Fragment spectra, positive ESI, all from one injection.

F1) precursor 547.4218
>20% | 171.139 [C10H19O2+], 227.201 [C14H27O2+]
5-20% | 172.142, 228.205, 311.296 [C20H39O2+]
<5% | 127.112, 199.171
What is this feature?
Tentatively CCCCCCCCCCCC(=O)OCCOCCOCCOCCOCCOC(=O)CCCCCCC or a related isomer (C30H58O8, [M+H]+). Class: Glycerolipids. Eluted at 434 s.
Candidates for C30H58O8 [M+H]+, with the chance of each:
- CCCCCCCCCCCC(=O)OCCOCCOCCOCCOCCOC(=O)CCCCCCC 0.70
- CCCCCCCCCCCC(=O)OCCOCCOCCOCCOCCOC(=O)C(CC)CCCC 0.08
- none of these 0.22

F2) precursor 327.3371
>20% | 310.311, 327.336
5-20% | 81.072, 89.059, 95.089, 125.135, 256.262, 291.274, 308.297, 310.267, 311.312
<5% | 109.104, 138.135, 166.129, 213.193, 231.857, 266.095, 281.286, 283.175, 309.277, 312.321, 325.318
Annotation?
C20H43N2O+; most likely C20H42N2O as [M+H]+. No structure assigned. Eluted at 361 s.

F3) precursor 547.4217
>20% | 171.138 [C10H19O2+], 227.201 [C14H27O2+], 311.296 [C20H39O2+]
5-20% | 143.105, 172.141, 228.201
<5% | 95.085, 109.101, 127.111, 199.170, 312.302
Annotation?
Tentatively CCCCCCCCCCCC(=O)OCCOCCOCCOCCOCCOC(=O)CCCCCCC or a related isomer (C30H58O8, [M+H]+). Class: Glycerolipids. Eluted at 436 s.
Candidates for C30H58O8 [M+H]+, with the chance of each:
- CCCCCCCCCCCC(=O)OCCOCCOCCOCCOCCOC(=O)CCCCCCC 0.69
- CCCCCCCCCCCC(=O)OCCOCCOCCOCCOCCOC(=O)C(CC)CCCC 0.08
- none of these 0.23

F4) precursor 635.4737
>20% | 171.138 [C10H19O2+], 227.201 [C14H27O2+]
5-20% | 172.142, 228.204, 311.294 [C20H39O2+]
<5% | 199.170 [C12H23O2+], 312.299
Identity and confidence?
Tentatively CCCCCCCCCCCC(=O)OCCOCCOCCOCCOCCOCCOCCOC(=O)CCCCCCC or a related isomer (C34H66O10, [M+H]+). Eluted at 422 s.
Candidates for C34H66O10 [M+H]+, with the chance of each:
- CCCCCCCCCCCC(=O)OCCOCCOCCOCCOCCOCCOCCOC(=O)CCCCCCC 0.69
- none of these 0.31

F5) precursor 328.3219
>20% | 311.296 [C20H39O2+], 328.322 [precursor]
5-20% | 95.086 [C7H11+], 310.312 [C20H40NO+], 312.299
<5% | 81.071 [C6H9+], 83.088, 85.102 [C6H13+], 97.102 [C7H13+], 109.102 [C8H13+], 111.117 [C8H15+], 113.132 [C8H17+], 123.117 [C9H15+], 125.133, 127.149 [C9H19+], 137.134 [C10H17+], 267.268 [C18H35O+], 313.303
What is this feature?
[M+H]+ of C20H41NO2; probably NAE 18:0, CCCCCCCCCCCCCCCCCC(=O)NCCO or a near isomer. Class: Organonitrogen compounds. Eluted at 382 s.
Candidates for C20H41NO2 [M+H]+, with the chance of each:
- NAE 18:0, CCCCCCCCCCCCCCCCCC(=O)NCCO 0.81
- none of these 0.19

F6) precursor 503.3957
>20% | 171.139 [C10H19O2+], 227.201 [C14H27O2+]
5-20% | 172.141, 199.171, 228.204
<5% | 311.297
What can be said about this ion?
Tentatively CCCCCCCCCCCC(=O)OCCOCCOCCOCCOC(=O)CCCCCCC or a related isomer (C28H54O7, [M+H]+). Eluted at 440 s.
Candidates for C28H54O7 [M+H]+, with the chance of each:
- CCCCCCCCCCCC(=O)OCCOCCOCCOCCOC(=O)CCCCCCC 0.67
- none of these 0.33

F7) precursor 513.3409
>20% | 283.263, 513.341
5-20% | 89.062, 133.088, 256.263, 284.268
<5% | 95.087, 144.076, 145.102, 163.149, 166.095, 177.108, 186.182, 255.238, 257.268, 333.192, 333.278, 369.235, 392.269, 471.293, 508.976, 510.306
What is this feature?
Composition C26H50NaO8+; not identified further. Another ion of the same compound would help confirm this. Eluted at 361 s.

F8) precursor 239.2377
>20% | 81.071 [C6H9+], 83.088, 85.101 [C6H13+], 86.105, 95.087, 97.102 [C7H13+]
5-20% | 89.063, 94.072, 109.101 [C8H13+], 111.116 [C8H15+], 123.118 [C9H15+], 137.136, 151.145, 179.174
<5% | 134.126
Best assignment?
Composition C16H31O+; not identified further. A better scan would help confirm this. Eluted at 402 s.
Candidates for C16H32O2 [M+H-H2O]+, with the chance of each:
- Palmitic acid, CCCCCCCCCCCCCCCC(=O)O 0.42
- 2,3-dimethyltetradecanoic acid, CCCCCCCCCCCC(C)C(C)C(=O)O 0.05
- none of these 0.53

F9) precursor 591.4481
>20% | 171.139 [C10H19O2+], 227.201 [C14H27O2+]
5-20% | 172.142, 228.205, 311.296 [C20H39O2+]
<5% | 199.169 [C12H23O2+], 312.297
Which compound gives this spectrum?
[M+H]+ of C32H62O9; probably CCCCCCCCCCCC(=O)OCCOCCOCCOCCOCCOCCOC(=O)CCCCCCC or a near isomer. Eluted at 428 s.
Candidates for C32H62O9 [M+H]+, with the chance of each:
- CCCCCCCCCCCC(=O)OCCOCCOCCOCCOCCOCCOC(=O)CCCCCCC 0.73
- CCCCCCCCCCCC(=O)OCCOCCOCCOCCOCCOCCOC(=O)C(CC)CCCC 0.03
- none of these 0.24

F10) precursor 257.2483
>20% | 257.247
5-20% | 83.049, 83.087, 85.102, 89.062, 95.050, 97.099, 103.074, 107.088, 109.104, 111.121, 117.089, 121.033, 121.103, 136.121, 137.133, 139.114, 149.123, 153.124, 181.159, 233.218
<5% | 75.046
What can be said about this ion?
Composition C16H33O2+; not identified further. Eluted at 400 s.

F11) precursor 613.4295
>20% | 613.430 [precursor]
<5% | 171.138 [C10H19O2+], 172.143, 311.298, 413.253 [C20H38NaO7+], 469.313 [C24H46NaO7+]
What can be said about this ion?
C32H62NaO9+; most likely C32H62O9 as [M+Na]+. No structure assigned. A better scan would help confirm this. Eluted at 428 s.
Candidates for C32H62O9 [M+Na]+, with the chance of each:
- CCCCCCCCCCCC(=O)OCCOCCOCCOCCOCCOCCOC(=O)CCCCCCC 0.40
- CCCCCCCCCCCC(=O)OCCOCCOCCOCCOCCOCCOC(=O)C(CC)CCCC 0.22
- none of these 0.38

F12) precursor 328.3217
>20% | 311.296 [C20H39O2+], 328.321 [precursor]
5-20% | 310.311 [C20H40NO+]
<5% | 81.071 [C6H9+], 83.085 [C6H11+], 85.102 [C6H13+], 95.086 [C7H11+], 97.102, 109.103, 111.116, 113.133 [C8H17+], 123.118, 125.133 [C9H17+], 127.148 [C9H19+], 137.134, 139.153, 141.166, 151.146, 155.177, 267.269 [C18H35O+], 268.269, 312.297
Identity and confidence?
[M+H]+ of C20H41NO2; probably NAE 18:0, CCCCCCCCCCCCCCCCCC(=O)NCCO or a near isomer. Class: Organonitrogen compounds. Eluted at 382 s.
Candidates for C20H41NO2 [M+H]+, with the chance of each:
- NAE 18:0, CCCCCCCCCCCCCCCCCC(=O)NCCO 0.81
- none of these 0.19

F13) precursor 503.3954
>20% | 171.138 [C10H19O2+], 227.201 [C14H27O2+]
5-20% | 172.143, 228.204, 311.295 [C20H39O2+]
Which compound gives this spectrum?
Tentatively CCCCCCCCCCCC(=O)OCCOCCOCCOCCOC(=O)CCCCCCC or a related isomer (C28H54O7, [M+H]+). Eluted at 442 s.
Candidates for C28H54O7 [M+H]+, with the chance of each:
- CCCCCCCCCCCC(=O)OCCOCCOCCOCCOC(=O)CCCCCCC 0.67
- none of these 0.33

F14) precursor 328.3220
>20% | 311.295 [C20H39O2+], 328.320 [precursor]
5-20% | 95.086 [C7H11+], 97.102 [C7H13+], 109.103, 111.117 [C8H15+], 123.117 [C9H15+], 310.312 [C20H40NO+], 312.307
<5% | 81.069 [C6H9+], 83.086 [C6H11+], 85.101 [C6H13+], 86.107, 113.125, 139.149 [C10H19+], 147.073, 167.183, 266.289, 267.266, 268.273, 268.307, 297.250
Annotation?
[M+H]+ of C20H41NO2; probably NAE 18:0, CCCCCCCCCCCCCCCCCC(=O)NCCO or a near isomer. Eluted at 380 s.
Candidates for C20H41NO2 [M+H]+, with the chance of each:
- NAE 18:0, CCCCCCCCCCCCCCCCCC(=O)NCCO 0.36
- none of these 0.64

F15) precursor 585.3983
>20% | 585.399 [precursor]
5-20% | 311.294 [C20H39O2+]
<5% | 87.044 [C4H7O2+], 89.061 [C4H9O2+], 95.087, 97.067, 117.090 [C6H13O2+], 133.086 [C6H13O3+], 171.136, 177.110, 255.150, 283.265 [C18H35O2+], 284.264, 298.153, 312.298, 413.252 [C20H38NaO7+], 582.450, 583.378, 583.465, 583.873
Which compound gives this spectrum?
Tentatively CCCCCCCCCCCCCCCCCC(=O)OCCOCCOCCOCCOCCOCC(=O)O or a related isomer (C30H58O9, [M+Na]+). Class: Carboxylic acids and derivatives. A better scan would help confirm this. Eluted at 393 s.
Candidates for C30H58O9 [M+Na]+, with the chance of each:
- CCCCCCCCCCCCCCCCCC(=O)OCCOCCOCCOCCOCCOCC(=O)O 0.66
- none of these 0.34

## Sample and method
Organism: Homo sapiens
MS platform: maXis
Preparation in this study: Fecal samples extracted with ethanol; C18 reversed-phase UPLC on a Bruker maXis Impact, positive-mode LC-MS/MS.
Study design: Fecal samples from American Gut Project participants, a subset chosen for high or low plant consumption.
Extract: ethanol
Method: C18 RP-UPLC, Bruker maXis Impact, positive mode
Material: feces
Title: AGP high/low plant consumption subset
Accession: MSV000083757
